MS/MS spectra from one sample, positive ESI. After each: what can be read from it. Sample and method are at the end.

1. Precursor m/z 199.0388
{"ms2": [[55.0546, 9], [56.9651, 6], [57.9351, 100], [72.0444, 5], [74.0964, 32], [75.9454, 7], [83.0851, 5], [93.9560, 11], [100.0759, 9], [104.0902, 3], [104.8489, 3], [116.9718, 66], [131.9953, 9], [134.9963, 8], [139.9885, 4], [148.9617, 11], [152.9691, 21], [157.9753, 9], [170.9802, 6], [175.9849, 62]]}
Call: Reads as inorganic or metal-containing ion. Retention time: 9.9 min.

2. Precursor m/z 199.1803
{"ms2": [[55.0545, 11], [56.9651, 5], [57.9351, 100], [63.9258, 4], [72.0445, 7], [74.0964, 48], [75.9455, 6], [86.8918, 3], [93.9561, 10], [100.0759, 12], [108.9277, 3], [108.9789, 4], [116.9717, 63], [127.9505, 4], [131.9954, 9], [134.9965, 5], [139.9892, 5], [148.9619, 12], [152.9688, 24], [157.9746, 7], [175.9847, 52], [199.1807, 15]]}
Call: Best ion formula, uncertain: C11H23N2O+. This spectrum alone may not be enough to confirm it. Much of the strong signal is not assigned to this ion. Retention time: 10.0 min.

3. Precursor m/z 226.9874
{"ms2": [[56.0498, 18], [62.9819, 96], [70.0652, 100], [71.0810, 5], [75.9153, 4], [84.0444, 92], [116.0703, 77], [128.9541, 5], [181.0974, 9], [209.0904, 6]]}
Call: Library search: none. Formula: undetermined. Retention time: 10.1 min.

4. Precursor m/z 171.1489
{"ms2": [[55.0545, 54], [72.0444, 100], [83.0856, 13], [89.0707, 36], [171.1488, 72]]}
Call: Likely 3-Cyclohexyl-1,1-dimethylurea, CN(C)C(=O)NC1CCCCC1 (C9H18N2O, [M+H]+). Retention time: 10.2 min.
Ranked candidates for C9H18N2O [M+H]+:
- 3-Cyclohexyl-1,1-dimethylurea, CN(C)C(=O)NC1CCCCC1, p=0.71
- not listed, p=0.29
Peak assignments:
- 55.0545 C4H7+
- 72.0444 C3H6NO+ (loss of C6H13N)
- 83.0856 C6H11+ (loss of C3H8N2O)
- 89.0707 C3H9N2O+ (loss of C6H10)
- 171.1488 C9H19N2O+ precursor

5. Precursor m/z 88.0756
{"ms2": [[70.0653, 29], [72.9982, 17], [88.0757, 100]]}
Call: Likely formula C4H9NO ([M+H]+, ion C4H10NO+). A better scan would help confirm this. Retention time: 10.3 min.
Ranked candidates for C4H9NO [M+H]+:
- 2-(1-Aziridinyl)ethanol, OCCN1CC1, p=0.24
- 1-aminocyclobutan-1-ol, NC1(O)CCC1, p=0.06
- 1-(methylamino)prop-2-en-1-ol, C=CC(O)NC, p=0.04
- not listed, p=0.66
Peak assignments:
- 70.0653 C4H8N+ (loss of H2O)
- 88.0757 C4H10NO+ precursor

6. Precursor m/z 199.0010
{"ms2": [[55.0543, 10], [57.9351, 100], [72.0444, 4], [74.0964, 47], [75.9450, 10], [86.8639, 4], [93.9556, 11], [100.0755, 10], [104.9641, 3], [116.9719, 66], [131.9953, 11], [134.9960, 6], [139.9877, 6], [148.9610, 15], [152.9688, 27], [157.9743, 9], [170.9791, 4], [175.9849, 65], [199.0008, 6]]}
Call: Reads as inorganic or metal-containing ion. Retention time: 10.5 min.

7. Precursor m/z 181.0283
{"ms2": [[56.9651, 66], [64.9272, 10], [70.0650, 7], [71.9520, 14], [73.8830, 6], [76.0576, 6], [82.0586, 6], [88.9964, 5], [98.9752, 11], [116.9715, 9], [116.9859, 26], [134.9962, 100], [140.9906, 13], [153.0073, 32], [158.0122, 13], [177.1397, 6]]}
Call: Probably not a sample metabolite as such: calcium adduct ion, CaC6H9N2O2+. Retention time: 10.7 min.

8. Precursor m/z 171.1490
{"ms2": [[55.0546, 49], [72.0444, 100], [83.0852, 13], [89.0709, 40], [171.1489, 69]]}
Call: Likely 3-Cyclohexyl-1,1-dimethylurea, CN(C)C(=O)NC1CCCCC1 (C9H18N2O, [M+H]+). Retention time: 10.9 min.
Ranked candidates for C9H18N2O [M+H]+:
- 3-Cyclohexyl-1,1-dimethylurea, CN(C)C(=O)NC1CCCCC1, p=0.71
- not listed, p=0.29
Peak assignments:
- 55.0546 C4H7+
- 72.0444 C3H6NO+ (loss of C6H13N)
- 83.0852 C6H11+ (loss of C3H8N2O)
- 89.0709 C3H9N2O+ (loss of C6H10)
- 171.1489 C9H19N2O+ precursor

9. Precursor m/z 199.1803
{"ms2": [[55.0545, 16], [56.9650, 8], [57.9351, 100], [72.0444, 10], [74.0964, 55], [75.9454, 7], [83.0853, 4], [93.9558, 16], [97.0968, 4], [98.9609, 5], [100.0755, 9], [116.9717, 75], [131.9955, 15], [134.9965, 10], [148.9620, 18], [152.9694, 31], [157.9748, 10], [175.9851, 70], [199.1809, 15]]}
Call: Best ion formula, uncertain: C11H23N2O+. This spectrum alone may not be enough to confirm it. Much of the strong signal is not assigned to this ion. Retention time: 11.0 min.

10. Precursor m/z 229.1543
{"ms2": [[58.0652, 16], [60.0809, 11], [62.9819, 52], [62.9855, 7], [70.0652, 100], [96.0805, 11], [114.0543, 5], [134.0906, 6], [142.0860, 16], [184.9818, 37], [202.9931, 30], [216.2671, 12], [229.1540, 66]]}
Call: Best ion formula, uncertain: C11H21N2O3+. Retention time: 11.4 min.
Peak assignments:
- 58.0652 C3H8N+
- 60.0809 C3H10N+
- 70.0652 C4H8N+
- 96.0805 C6H10N+
- 114.0543 C5H8NO2+
- 142.0860 C7H12NO2+ (loss of C4H9NO)
- 229.1540 C11H21N2O3+ precursor

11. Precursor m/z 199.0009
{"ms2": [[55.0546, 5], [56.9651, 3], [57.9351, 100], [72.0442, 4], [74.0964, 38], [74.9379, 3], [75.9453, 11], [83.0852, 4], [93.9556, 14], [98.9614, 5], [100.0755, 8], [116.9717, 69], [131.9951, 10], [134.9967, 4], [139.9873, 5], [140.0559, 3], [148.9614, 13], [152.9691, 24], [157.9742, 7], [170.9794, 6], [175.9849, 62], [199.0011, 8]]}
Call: Reads as inorganic or metal-containing ion. Retention time: 11.5 min.

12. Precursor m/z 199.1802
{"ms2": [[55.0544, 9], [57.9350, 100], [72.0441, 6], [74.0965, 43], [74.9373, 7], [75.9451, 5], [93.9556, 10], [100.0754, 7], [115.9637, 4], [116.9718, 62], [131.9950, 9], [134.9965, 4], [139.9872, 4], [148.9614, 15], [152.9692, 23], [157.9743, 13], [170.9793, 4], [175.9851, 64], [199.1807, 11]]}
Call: Best ion formula, uncertain: C11H23N2O+. This spectrum alone may not be enough to confirm it. Much of the strong signal is not assigned to this ion. Retention time: 11.5 min.

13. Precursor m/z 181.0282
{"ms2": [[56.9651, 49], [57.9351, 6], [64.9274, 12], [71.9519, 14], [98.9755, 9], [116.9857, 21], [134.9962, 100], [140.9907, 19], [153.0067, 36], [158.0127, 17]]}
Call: Probably not a sample metabolite as such: calcium adduct ion, CaC6H9N2O2+. Retention time: 11.6 min.

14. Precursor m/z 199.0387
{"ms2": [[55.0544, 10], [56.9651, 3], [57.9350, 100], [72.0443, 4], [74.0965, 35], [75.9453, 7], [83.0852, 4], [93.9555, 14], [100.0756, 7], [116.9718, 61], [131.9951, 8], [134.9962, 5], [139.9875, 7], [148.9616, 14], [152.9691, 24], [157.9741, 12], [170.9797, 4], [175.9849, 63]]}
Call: Reads as inorganic or metal-containing ion. Retention time: 11.6 min.

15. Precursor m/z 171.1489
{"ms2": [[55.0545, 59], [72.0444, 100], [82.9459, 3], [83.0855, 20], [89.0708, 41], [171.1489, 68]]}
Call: Likely 3-Cyclohexyl-1,1-dimethylurea, CN(C)C(=O)NC1CCCCC1 (C9H18N2O, [M+H]+). Retention time: 11.8 min.
Ranked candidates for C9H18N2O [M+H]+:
- 3-Cyclohexyl-1,1-dimethylurea, CN(C)C(=O)NC1CCCCC1, p=0.71
- not listed, p=0.29
Peak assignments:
- 55.0545 C4H7+
- 72.0444 C3H6NO+ (loss of C6H13N)
- 83.0855 C6H11+ (loss of C3H8N2O)
- 89.0708 C3H9N2O+ (loss of C6H10)
- 171.1489 C9H19N2O+ precursor

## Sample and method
MS platform: Q Exactive
Run type: pooled QC
Method: positive mode, MS2
Data set: "BeerOmics" Cold Spring Harbor metabolomics course
Accession: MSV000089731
